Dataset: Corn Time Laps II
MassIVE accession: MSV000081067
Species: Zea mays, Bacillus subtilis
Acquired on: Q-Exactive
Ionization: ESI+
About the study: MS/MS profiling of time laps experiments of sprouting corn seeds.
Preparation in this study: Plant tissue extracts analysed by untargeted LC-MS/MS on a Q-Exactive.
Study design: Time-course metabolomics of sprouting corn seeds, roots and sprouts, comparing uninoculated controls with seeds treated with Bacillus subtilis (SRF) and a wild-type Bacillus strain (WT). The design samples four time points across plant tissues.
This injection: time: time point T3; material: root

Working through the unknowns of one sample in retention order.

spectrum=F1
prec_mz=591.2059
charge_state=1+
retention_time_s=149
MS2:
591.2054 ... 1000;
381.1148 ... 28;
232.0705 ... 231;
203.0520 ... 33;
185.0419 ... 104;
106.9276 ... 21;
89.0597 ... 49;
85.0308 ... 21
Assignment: Tentative composition C27H36NaO13+. A better scan would help confirm this.
Annotated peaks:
- 89.0597 C4H9O2+
- 185.0419 C6H10NaO5+
- 203.0520 C6H12NaO6+
- 232.0705 C11H13NaO4+•
- 381.1148 C16H22NaO9+
- 591.2054 precursor
Ranked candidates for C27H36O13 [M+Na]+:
- Citrusin B, COc1cc(C(O)C(CO)Oc2c(OC)cc(C=CCO)cc2OC)ccc1OC1OC(CO)C(O)C(O)C1O: 11%
- COc1cc(C(O)C(COC2OC(CO)C(O)C(O)C2O)Oc2c(OC)cc(CC=CO)cc2OC)ccc1O: 6%
- COc1cc(C(O)C(COC2OC(CO)C(O)C(O)C2O)Oc2c(OC)cc(C=CCO)cc2OC)ccc1O: 5%
- something else: 78%

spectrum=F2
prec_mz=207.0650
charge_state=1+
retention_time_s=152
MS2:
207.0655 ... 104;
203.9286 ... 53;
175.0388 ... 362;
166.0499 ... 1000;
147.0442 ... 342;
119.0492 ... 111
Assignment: Likely Sinapic acid, COc1cc(C=CC(=O)O)cc(OC)c1O (C11H12O5, [M+H-H2O]+). Some main peaks are unassigned, so the spectrum may be mixed.

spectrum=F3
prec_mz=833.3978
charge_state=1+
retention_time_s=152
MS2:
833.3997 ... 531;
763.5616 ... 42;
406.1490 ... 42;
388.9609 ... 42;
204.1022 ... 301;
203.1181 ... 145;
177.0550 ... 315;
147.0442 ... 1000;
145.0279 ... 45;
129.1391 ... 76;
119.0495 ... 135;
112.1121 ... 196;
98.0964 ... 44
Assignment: By mass alone: 129.1391 C7H17N2+, 112.1121 C7H14N+.

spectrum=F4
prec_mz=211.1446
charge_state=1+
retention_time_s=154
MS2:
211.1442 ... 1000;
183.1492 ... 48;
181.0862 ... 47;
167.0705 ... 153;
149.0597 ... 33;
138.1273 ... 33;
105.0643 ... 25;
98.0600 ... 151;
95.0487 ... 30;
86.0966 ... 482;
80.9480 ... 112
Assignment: [M+H]+ of C11H18N2O2; a weak lead is Cyclo(proline-leucine), CC(C)CC1NC(=O)C2CCCN2C1=O or something close to it. Likely class: Carboxylic acids and derivatives.
Annotated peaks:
- 86.0966 C5H12N+
- 95.0487 C6H7O+
- 98.0600 C5H8NO+
- 138.1273 C9H16N+ loss of C2H3NO2
- 183.1492 C10H19N2O+ loss of CO
- 211.1442 precursor
Ranked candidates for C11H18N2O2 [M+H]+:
- Cyclo(proline-leucine), CC(C)CC1NC(=O)C2CCCN2C1=O: 37%
- something else: 63%

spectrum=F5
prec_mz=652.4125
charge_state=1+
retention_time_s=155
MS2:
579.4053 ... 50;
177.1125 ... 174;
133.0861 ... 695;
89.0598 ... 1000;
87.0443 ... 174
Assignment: Likely HO-PEG14-OH, OCCOCCOCCOCCOCCOCCOCCOCCOCCOCCOCCOCCOCCOCCO (C28H58O15, [M+NH4]+). Likely class: Organooxygen compounds.
Annotated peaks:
- 87.0443 C4H7O2+
- 89.0598 C4H9O2+
- 133.0861 C6H13O3+
- 177.1125 C8H17O4+
Ranked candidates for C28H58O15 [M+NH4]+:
- HO-PEG14-OH, OCCOCCOCCOCCOCCOCCOCCOCCOCCOCCOCCOCCOCCOCCO: 85%
- something else: 15%

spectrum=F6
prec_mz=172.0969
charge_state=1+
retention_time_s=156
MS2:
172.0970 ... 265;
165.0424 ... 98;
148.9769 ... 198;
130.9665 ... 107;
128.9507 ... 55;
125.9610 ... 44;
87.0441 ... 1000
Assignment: Tentative composition C8H14NO3+. Possibly formed in the source.
Annotated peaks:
- 87.0441 C4H7O2+ loss of C4H7NO
- 172.0970 precursor

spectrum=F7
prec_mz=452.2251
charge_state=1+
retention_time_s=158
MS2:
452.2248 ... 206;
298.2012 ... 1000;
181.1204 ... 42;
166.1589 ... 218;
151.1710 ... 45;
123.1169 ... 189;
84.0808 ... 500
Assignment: Tentatively COC(=O)CCC(=O)OCCN1C(C)(C)CC(OC(=O)CCC(=O)OC)CC1(C)C (C21H35NO8, [M+Na]+).
Annotated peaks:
- 84.0808 C5H10N+
- 123.1169 C9H15+
- 166.1589 C11H20N+
- 181.1204 C9H18NaO2+
- 298.2012 C16H28NO4+
- 452.2248 precursor
Ranked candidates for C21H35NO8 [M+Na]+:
- COC(=O)CCC(=O)OCCN1C(C)(C)CC(OC(=O)CCC(=O)OC)CC1(C)C: 52%
- something else: 48%

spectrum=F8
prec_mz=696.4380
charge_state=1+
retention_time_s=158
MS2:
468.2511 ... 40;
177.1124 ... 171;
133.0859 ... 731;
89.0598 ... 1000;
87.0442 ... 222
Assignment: Likely HO-PEG15-OH, OCCOCCOCCOCCOCCOCCOCCOCCOCCOCCOCCOCCOCCOCCOCCO (C30H62O16, [M+NH4]+). Likely class: Organooxygen compounds.
Annotated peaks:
- 87.0442 C4H7O2+
- 89.0598 C4H9O2+
- 133.0859 C6H13O3+
- 177.1124 C8H17O4+
Ranked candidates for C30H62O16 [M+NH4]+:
- HO-PEG15-OH, OCCOCCOCCOCCOCCOCCOCCOCCOCCOCCOCCOCCOCCOCCOCCO: 89%
- something else: 11%

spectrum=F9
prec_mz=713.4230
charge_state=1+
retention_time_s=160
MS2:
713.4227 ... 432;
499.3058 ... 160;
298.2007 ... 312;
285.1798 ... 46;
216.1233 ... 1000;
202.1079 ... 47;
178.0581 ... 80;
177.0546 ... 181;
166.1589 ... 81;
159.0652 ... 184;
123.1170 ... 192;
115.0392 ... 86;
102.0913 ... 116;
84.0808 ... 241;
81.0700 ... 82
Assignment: Tentative composition C36H61N2O12+.
Annotated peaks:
- 81.0700 C6H9+
- 84.0808 C5H10N+
- 102.0913 C5H12NO+
- 115.0392 C5H7O3+
- 123.1170 C9H15+
- 159.0652 C7H11O4+
- 166.1589 C11H20N+
- 177.0546 C10H9O3+
- 202.1079 C9H16NO4+
- 216.1233 C10H18NO4+
- 298.2007 C16H28NO4+
- 713.4227 precursor

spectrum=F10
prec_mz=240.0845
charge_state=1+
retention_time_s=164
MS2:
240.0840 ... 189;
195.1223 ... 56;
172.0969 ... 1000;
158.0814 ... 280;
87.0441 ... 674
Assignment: By mass alone: 172.0969 C8H14NO3+, 158.0814 C7H12NO3+, 87.0441 C4H7O2+. Candidate ion formulas, none certain: C9H15NNaO5+ (72% of fragment height).

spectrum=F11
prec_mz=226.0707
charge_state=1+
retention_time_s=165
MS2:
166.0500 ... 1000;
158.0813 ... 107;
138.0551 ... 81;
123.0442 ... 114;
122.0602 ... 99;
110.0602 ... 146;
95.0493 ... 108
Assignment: Tentatively HDMBOA, COc1ccc2c(c1)OC(O)C(=O)N2OC (C10H11NO5, [M+H]+).
Annotated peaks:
- 95.0493 C6H7O+
- 110.0602 C6H8NO+
- 122.0602 C7H8NO+
- 123.0442 C7H7O2+
- 138.0551 C7H8NO2+ loss of C3H4O3
- 166.0500 C8H8NO3+ loss of C2H4O2
Ranked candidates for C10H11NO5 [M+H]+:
- HDMBOA, COc1ccc2c(c1)OC(O)C(=O)N2OC: 65%
- COC(=O)C(=O)Nc1cc(OC)ccc1O (in silico): 3%
- something else: 32%

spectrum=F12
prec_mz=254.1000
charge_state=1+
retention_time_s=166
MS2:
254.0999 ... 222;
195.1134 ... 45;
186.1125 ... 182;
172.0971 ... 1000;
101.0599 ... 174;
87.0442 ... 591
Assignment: Tentatively 2-[acetyl(2-acetyloxyethyl)amino]ethyl acetate, CC(=O)OCCN(CCOC(C)=O)C(C)=O (C10H17NO5, [M+Na]+). Likely class: Carboxylic acids and derivatives.
Annotated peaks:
- 87.0442 C4H7O2+
- 101.0599 C5H9O2+
- 172.0971 C8H14NO3+ loss of C2H3NaO2
- 186.1125 C9H16NO3+ loss of CHNaO2
- 254.0999 precursor
Ranked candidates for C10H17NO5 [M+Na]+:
- 2-[acetyl(2-acetyloxyethyl)amino]ethyl acetate, CC(=O)OCCN(CCOC(C)=O)C(C)=O: 64%
- something else: 36%

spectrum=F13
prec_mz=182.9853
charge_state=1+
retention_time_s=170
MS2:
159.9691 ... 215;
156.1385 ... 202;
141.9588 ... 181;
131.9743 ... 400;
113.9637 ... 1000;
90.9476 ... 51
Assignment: Likely inorganic or metal-containing ion.

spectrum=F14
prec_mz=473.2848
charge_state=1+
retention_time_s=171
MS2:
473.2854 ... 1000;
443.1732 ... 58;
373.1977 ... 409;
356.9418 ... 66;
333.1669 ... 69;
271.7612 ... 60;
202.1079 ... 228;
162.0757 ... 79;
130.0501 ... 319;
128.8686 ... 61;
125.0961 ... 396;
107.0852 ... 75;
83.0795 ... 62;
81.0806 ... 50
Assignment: By mass alone: 130.0501 C5H8NO3+, 125.0961 C8H13O+, 107.0852 C8H11+.

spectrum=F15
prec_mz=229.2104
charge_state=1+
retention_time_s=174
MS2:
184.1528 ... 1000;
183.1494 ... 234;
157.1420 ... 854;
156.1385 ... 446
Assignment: Tentative composition C12H26N3O+. The selected precursor is its M+1 isotope peak.

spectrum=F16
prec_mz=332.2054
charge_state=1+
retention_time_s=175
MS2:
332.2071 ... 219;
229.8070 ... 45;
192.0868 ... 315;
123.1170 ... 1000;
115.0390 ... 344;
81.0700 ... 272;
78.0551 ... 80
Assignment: Tentative composition C16H30NO6+.
Annotated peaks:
- 78.0551 C2H8NO2+
- 81.0700 C6H9+
- 115.0390 C5H7O3+
- 123.1170 C9H15+
- 192.0868 C7H14NO5+
- 332.2071 precursor
